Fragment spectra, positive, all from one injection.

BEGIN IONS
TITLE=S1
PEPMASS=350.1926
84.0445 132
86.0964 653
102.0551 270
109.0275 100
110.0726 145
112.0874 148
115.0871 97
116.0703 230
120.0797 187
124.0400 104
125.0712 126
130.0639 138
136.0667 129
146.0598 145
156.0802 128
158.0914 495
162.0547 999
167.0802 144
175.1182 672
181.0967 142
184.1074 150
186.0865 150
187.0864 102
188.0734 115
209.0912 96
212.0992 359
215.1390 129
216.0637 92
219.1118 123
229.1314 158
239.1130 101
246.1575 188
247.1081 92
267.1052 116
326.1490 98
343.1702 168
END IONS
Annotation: Small ions: 158.0914 C6H12N3O2+, 156.0802 C11H10N+, 130.0639 C9H8N+, 125.0712 C6H9N2O+, 120.0797 C8H10N+, 116.0703 C5H10NO2+, 115.0871 C5H11N2O+, 102.0551 C4H8NO2+, 86.0964 C5H12N+, 84.0445 C4H6NO+. Formula: undetermined. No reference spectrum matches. RT = 2.5 min

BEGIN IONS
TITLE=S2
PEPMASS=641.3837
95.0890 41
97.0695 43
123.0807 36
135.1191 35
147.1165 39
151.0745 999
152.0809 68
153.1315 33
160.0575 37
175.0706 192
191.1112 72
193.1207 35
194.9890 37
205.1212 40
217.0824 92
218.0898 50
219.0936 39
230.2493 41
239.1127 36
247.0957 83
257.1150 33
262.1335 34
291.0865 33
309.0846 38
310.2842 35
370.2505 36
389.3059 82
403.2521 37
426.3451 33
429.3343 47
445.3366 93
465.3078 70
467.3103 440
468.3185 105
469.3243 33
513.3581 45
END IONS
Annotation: Ion C34H57O11+, likely [M+H]+ of C34H56O11; structure open. This scan alone may not settle the call. RT = 6.0 min.
Assigned peaks: 429.3343 = C28H45O3+ | 389.3059 = C25H41O3+ | 247.0957 = C14H15O4+ | 205.1212 = C13H17O2+ | 151.0745 = C9H11O2+

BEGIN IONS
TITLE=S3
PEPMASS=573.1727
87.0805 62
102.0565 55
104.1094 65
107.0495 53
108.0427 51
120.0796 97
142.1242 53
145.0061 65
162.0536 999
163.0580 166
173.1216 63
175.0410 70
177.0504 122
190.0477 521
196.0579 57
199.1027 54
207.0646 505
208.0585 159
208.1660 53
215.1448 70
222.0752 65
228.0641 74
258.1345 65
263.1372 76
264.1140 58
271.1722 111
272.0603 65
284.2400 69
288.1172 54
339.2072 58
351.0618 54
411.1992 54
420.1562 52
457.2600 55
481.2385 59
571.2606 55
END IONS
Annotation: Small ions: 120.0796 C8H10N+, 107.0495 C7H7O+, 87.0805 C5H11O+. Formula: undetermined. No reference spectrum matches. RT = 4.0 min

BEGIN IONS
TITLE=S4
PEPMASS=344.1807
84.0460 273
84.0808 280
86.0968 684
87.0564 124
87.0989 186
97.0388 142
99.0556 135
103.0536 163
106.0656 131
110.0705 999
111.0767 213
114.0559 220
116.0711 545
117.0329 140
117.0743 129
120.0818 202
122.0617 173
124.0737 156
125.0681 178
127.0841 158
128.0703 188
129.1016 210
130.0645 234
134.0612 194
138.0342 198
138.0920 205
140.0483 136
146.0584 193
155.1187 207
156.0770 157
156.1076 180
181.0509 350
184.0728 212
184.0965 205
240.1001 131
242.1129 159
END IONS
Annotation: Best ion formula, uncertain: C15H26N3O6+. The call may need more than this one scan. RT = 2.9 min.
Assigned peaks: 242.1129 = C10H16N3O4+ (loss of C5H10O2) | 184.0965 = C9H14NO3+ (loss of C6H12N2O3) | 184.0728 = C9H12O4+• | 181.0509 = C12H7NO+• | 156.0770 = C6H10N3O2+ (loss of C9H16O4) | 146.0584 = C9H8NO+ (loss of C6H18N2O5) | 140.0483 = C10H6N+ | 130.0645 = C9H8N+ | 129.1016 = C6H13N2O+ | 128.0703 = C6H10NO2+ | 117.0329 = C8H5O+ | 116.0711 = C5H10NO2+ | 110.0705 = C5H8N3+ | 106.0656 = C7H8N+ | 103.0536 = C8H7+ | 99.0556 = C4H7N2O+ | 97.0388 = C4H5N2O+ | 86.0968 = C5H12N+ | 84.0808 = C5H10N+

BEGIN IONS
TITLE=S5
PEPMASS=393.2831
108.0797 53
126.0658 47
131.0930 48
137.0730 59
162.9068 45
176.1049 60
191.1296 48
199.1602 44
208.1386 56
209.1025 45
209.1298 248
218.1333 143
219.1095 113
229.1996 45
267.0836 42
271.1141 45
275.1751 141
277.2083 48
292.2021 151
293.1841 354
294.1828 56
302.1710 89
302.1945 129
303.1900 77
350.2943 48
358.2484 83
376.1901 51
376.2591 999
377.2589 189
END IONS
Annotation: [M+NH4]+ of C21H33N3O3; best candidate, uncertain: CC(C)(C)C(=O)Nc1cc(NC(=O)C(C)(C)C)cc(NC(=O)C(C)(C)C)c1. Likely class: Benzene and substituted derivatives. RT = 5.8 min.
Chance of each structure for C21H33N3O3 [M+NH4]+: CC(C)(C)C(=O)Nc1cc(NC(=O)C(C)(C)C)cc(NC(=O)C(C)(C)C)c1: 61% | N-[3,5-bis(2-methylbutanoylamino)phenyl]-2-methylbutanamide, CCC(C)C(=O)Nc1cc(NC(=O)C(C)CC)cc(NC(=O)C(C)CC)c1: 5% | something else: 34%
Assigned peaks: 376.2591 = C21H34N3O3+ (loss of NH3) | 358.2484 = C21H32N3O2+ (loss of H2O + NH3) | 293.1841 = C16H25N2O3+ (loss of C5H12N2) | 275.1751 = C16H23N2O2+ (loss of C5H14N2O) | 209.1025 = C9H13N4O2+ (loss of C12H24O) | 131.0930 = C4H11N4O+ | 126.0658 = C5H8N3O+ | 108.0797 = C7H10N+

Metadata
Species: Mus musculus
Instrument: maXis
Preparation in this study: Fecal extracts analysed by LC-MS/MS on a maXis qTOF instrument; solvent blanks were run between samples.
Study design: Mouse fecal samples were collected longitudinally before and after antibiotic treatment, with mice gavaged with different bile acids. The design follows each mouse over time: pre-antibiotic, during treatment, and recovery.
This injection: treatment: antibiotics (ampicillin, vancomycin, neomycin, metronidazole) and bile acid gavage; method: maXis qTOF, LC-MS/MS; material: feces
Title: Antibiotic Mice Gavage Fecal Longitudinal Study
